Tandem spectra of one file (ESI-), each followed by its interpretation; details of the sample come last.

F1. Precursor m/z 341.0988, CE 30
262.259:160 259.118:216 160.088:143 61.988:494 59.014:999[C2H3O2-]
Ion formula probably C14H17N2O8-. Estimated probability 0.54. The spectrum may be mixed. Retention 0.7 min.

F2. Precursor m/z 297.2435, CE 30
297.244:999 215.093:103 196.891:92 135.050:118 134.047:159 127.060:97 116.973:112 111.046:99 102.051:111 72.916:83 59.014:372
Ion formula probably C18H33O3-. The spectrum may be mixed. Retention 0.7 min.

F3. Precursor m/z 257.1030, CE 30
257.107:299 239.094:223 87.009:443[C3H3O3- loss of C9H14O3] 59.014:999[C2H3O2- loss of C10H14O4]
Likely formula C12H18O6 ([M-H]-, ion C12H17O6-). Estimated probability 0.75. The spectrum may be mixed. Retention 0.7 min.

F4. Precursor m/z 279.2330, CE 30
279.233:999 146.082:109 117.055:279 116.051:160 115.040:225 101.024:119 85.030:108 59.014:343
Ion formula C18H31O2-; adduct and structure open. This scan alone may not settle the call. The spectrum may be mixed. Retention 0.7 min.

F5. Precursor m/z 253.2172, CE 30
253.218:999[C16H29O2- (precursor)] 209.154:739[C13H21O2- loss of C3H8] 171.103:259
Likely the lipid FA 16:1 (C16H30O2, [M-H]-). Estimated probability 0.71. The spectrum may be mixed. Retention 0.7 min.

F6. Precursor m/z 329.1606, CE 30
329.162:389[C16H25O7- (precursor)] 260.047:124 229.141:123 169.800:126 87.009:136[C3H3O3-] 59.020:141 59.014:999[C2H3O2-]
Ion formula probably C16H25O7-. This scan alone may not settle the call. Estimated probability 0.79. The spectrum may be mixed. Retention 0.7 min.

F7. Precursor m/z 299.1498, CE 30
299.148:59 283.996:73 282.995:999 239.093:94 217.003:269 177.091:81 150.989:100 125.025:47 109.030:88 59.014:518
Ion formula probably C15H23O6-. Another ion of the same compound would help confirm this. The spectrum may be mixed. Retention 0.7 min.

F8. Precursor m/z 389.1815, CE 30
350.040:165 141.017:510 130.911:164 59.014:999[C2H3O2-]
Ion formula probably C18H29O9-. Estimated probability 0.62. The spectrum may be mixed. Retention 0.7 min.

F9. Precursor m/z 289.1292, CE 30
251.189:130 135.030:144[C4H7O5- loss of C9H14O2] 113.061:262[C6H9O2- loss of C7H12O5] 73.018:150 59.014:999[C2H3O2-]
Ion formula probably C13H21O7-. Estimated probability 0.81. Retention 0.7 min.

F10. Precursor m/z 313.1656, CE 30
218.865:182 213.004:215 132.062:166 80.019:169 59.014:999[C2H3O2-]
Ion formula probably C16H25O6-. Estimated probability 0.55. The spectrum may be mixed. Retention 0.7 min.

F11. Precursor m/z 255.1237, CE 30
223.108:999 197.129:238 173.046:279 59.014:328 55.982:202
Ion formula probably C13H19O5-. This scan alone may not settle the call. The spectrum may be mixed. Retention 0.7 min.

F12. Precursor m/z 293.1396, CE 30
293.138:708[C16H21O5- (precursor)] 262.276:500 232.079:491 193.160:969[C13H21O- loss of C3O4] 59.014:999[C2H3O2-]
Ion formula probably C16H21O5-. This scan alone may not settle the call. Estimated probability 0.86. The spectrum may be mixed. Retention 0.8 min.

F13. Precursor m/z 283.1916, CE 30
283.193:407[C16H27O4- (precursor)] 205.086:214 153.092:198[C9H13O2- loss of C7H14O2] 122.980:187 85.030:171[C4H5O2- loss of C12H22O2] 59.014:999[C2H3O2-]
Ion formula C16H27O4-; adduct and structure open. This scan alone may not settle the call. Estimated probability 0.93. The spectrum may be mixed. Retention 0.8 min.

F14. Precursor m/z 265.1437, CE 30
265.146:999[C15H21O4- (precursor)] 183.103:330[C10H15O3- loss of C5H6O] 182.990:134 182.960:132
Ion formula probably C15H21O4-. This scan alone may not settle the call. Estimated probability 0.87. The spectrum may be mixed. Retention 0.8 min.
Chance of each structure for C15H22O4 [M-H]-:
- 0.07 C=C1C(=O)OC2C1CCC(C)C1CC(O)C(O)C12C
- 0.03 C=C1CC2OC(=O)C(C)C2C(O)C=C(C)CCC1O
- 0.90 something else

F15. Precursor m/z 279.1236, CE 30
279.123:357[C15H19O5- (precursor)] 197.119:232[C11H17O3- loss of C4H2O2] 191.107:186[C12H15O2- loss of C3H4O3] 117.054:548 116.051:261 101.024:256[C4H5O3- loss of C11H14O2] 73.029:215[C3H5O2-] 71.014:292[C3H3O2-] 65.980:181 59.014:999[C2H3O2-]
Ion formula C15H19O5-; adduct and structure open. This scan alone may not settle the call. Estimated probability 0.98. The spectrum may be mixed. Retention 0.8 min.

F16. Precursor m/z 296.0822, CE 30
166.955:194 158.188:180 134.047:999[C5H4N5- loss of C6H10O3S]
Ion formula probably C11H14N5O3S-. Estimated probability 0.63. Retention 0.8 min.
Chance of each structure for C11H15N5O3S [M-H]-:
- 0.32 5'-methylthioadenosine, CSCC1OC(n2cnc3c(N)ncnc32)C(O)C1O
- 0.68 something else

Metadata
Organism: Caenorhabditis elegans
Instrument: Thermo Orbitrap ID-X Tribrid
Preparation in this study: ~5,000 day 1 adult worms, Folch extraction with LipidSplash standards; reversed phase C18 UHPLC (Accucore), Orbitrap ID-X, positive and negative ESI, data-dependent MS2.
Time: day 1 adult
Method: negative mode lipidomics, C18
Medium: NGM plates with OP50, 51 mM NaCl
Genotype: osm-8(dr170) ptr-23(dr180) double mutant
Material: whole worms (day 1 adults)
Data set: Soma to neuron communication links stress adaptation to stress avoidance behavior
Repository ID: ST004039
